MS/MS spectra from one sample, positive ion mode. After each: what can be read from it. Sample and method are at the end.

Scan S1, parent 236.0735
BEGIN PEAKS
(236.0739 | 100) = C12H14NO2S+ precursor
(221.0504 | 42)
(171.1041 | 33)
(203.0940 | 12) = C12H13NO2+•
(174.0914 | 6) = C11H12NO+ (CH2OS lost)
(172.0755 | 5) = C11H10NO+ (CH4OS lost)
(157.0885 | 4)
(160.0757 | 3) = C10H10NO+ (C2H4OS lost)
(218.0634 | 2) = C12H12NOS+ (H2O lost)
(222.0532 | 2)
END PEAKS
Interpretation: The ion is C12H14NO2S+. Likely class: Naphthalenes. Observed at 1305 s.

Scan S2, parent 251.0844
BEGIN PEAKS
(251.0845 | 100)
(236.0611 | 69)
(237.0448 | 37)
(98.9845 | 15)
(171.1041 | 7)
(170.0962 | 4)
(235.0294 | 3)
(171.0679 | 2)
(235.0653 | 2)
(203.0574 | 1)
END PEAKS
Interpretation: The ion is C12H15N2O2S+. A better scan would help confirm this. Observed at 1305 s.

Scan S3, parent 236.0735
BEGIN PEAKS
(236.0741 | 100) = C12H14NO2S+ precursor
(221.0504 | 38) = C11H11NO2S+•
(171.1042 | 29)
(203.0940 | 12) = C12H13NO2+•
(174.0915 | 5) = C11H12NO+ (CH2OS lost)
(172.0757 | 4) = C11H10NO+ (CH4OS lost)
(157.0887 | 4)
(160.0757 | 3) = C10H10NO+ (C2H4OS lost)
(222.0532 | 2)
(218.0643 | 2) = C12H12NOS+ (H2O lost)
END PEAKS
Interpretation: [M+H]+ of C12H13NO2S; best candidate, uncertain: 5-(dimethylamino)naphthalene-1-sulfinic acid, CN(C)c1cccc2c(S(=O)O)cccc12. Likely class: Naphthalenes. Observed at 1306 s.
Chance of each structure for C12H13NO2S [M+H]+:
  0.54 5-(dimethylamino)naphthalene-1-sulfinic acid, CN(C)c1cccc2c(S(=O)O)cccc12
  0.46 something else

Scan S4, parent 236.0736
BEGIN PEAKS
(236.0740 | 100) = C12H14NO2S+ precursor
(221.0504 | 40)
(171.1042 | 31)
(203.0940 | 12) = C12H13NO2+•
(174.0915 | 6) = C11H12NO+ (CH2OS lost)
(157.0879 | 4)
(172.0759 | 4) = C11H10NO+ (CH4OS lost)
(160.0755 | 3) = C10H10NO+ (C2H4OS lost)
(222.0539 | 2)
(218.0633 | 2) = C12H12NOS+ (H2O lost)
END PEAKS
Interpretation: The ion is C12H14NO2S+. Likely class: Naphthalenes. Observed at 1304 s.

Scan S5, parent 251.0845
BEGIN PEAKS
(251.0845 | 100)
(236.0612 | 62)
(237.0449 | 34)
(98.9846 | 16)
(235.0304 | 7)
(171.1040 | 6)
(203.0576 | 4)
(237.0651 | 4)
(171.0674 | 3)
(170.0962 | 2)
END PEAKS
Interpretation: The ion is C12H15N2O2S+. Observed at 1307 s.

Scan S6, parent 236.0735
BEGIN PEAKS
(236.0740 | 100) = C12H14NO2S+ precursor
(221.0504 | 40)
(171.1042 | 31)
(203.0940 | 11) = C12H13NO2+•
(157.0886 | 4) = C11H11N+•
(174.0914 | 4) = C11H12NO+ (CH2OS lost)
(172.0758 | 4) = C11H10NO+ (CH4OS lost)
(160.0757 | 3) = C10H10NO+ (C2H4OS lost)
(222.0535 | 3)
(218.0634 | 2) = C12H12NOS+ (H2O lost)
END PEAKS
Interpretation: The ion is C12H14NO2S+. Likely class: Naphthalenes. Observed at 1307 s.

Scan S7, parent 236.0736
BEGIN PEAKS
(236.0740 | 100) = C12H14NO2S+ precursor
(221.0504 | 39)
(171.1041 | 31)
(203.0939 | 12) = C12H13NO2+•
(174.0913 | 5) = C11H12NO+ (CH2OS lost)
(157.0886 | 4) = C11H11N+•
(172.0761 | 4) = C11H10NO+ (CH4OS lost)
(160.0760 | 3) = C10H10NO+ (C2H4OS lost)
(172.1087 | 3)
(222.0538 | 2)
END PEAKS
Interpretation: The ion is C12H14NO2S+. Likely class: Naphthalenes. Observed at 1308 s.

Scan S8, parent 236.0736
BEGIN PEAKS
(236.0740 | 100) = C12H14NO2S+ precursor
(221.0504 | 41)
(171.1042 | 32)
(203.0941 | 12) = C12H13NO2+•
(174.0913 | 6) = C11H12NO+ (CH2OS lost)
(172.0755 | 4) = C11H10NO+ (CH4OS lost)
(157.0878 | 4)
(160.0755 | 3) = C10H10NO+ (C2H4OS lost)
(172.1078 | 3)
(222.0541 | 2)
END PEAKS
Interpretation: The ion is C12H14NO2S+. Likely class: Naphthalenes. Observed at 1306 s.

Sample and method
Source given for the study: environmental samples
Study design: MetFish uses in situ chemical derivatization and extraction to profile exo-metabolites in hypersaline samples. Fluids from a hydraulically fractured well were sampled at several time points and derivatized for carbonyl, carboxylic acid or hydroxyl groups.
Sample metadata: method: carbonyl derivatization
Project: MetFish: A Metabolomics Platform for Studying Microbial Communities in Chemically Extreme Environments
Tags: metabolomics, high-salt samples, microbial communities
